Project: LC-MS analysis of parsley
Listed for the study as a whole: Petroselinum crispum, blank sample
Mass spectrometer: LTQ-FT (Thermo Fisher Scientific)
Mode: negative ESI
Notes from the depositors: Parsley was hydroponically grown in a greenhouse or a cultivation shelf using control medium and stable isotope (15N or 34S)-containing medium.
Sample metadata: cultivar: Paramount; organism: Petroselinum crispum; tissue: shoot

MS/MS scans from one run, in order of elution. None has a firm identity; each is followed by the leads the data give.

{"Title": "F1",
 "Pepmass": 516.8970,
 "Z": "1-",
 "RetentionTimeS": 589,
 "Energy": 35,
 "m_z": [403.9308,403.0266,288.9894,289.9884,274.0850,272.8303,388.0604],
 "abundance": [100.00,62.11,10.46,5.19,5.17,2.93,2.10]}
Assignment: Likely inorganic or metal-containing ion. A better scan would help confirm this.

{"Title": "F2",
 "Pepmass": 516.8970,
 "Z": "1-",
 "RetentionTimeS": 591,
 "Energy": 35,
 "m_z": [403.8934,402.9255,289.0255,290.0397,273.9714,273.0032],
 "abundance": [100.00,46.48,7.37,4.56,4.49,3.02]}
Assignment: Likely inorganic or metal-containing ion.

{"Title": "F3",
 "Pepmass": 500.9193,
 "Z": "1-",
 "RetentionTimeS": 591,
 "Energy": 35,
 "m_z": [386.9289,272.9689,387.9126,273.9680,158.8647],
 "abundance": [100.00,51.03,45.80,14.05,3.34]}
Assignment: Likely inorganic or metal-containing ion.

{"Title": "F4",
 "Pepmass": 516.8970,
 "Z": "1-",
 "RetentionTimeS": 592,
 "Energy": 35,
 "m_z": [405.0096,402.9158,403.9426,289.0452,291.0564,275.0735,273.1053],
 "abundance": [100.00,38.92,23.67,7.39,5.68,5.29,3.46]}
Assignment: Likely inorganic or metal-containing ion. A better scan would help confirm this.

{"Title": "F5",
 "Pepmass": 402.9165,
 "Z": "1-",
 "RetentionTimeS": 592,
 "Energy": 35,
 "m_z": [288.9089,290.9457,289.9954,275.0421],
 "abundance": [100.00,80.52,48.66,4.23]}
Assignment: Likely inorganic or metal-containing ion.

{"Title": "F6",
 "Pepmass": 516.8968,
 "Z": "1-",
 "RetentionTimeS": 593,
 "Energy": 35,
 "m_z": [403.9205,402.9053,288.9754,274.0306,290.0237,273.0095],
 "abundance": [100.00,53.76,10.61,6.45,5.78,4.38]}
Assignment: Likely inorganic or metal-containing ion.

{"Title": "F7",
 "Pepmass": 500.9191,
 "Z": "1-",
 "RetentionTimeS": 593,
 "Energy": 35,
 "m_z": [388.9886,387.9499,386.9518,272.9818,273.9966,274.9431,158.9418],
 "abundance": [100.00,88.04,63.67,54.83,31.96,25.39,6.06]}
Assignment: Reads as copper adduct ion (CuC17H10O12S-).

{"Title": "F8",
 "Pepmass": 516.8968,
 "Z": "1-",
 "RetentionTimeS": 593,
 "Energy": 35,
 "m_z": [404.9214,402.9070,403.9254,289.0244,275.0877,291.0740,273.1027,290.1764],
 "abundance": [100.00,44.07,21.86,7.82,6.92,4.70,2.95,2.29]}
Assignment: Likely inorganic or metal-containing ion.
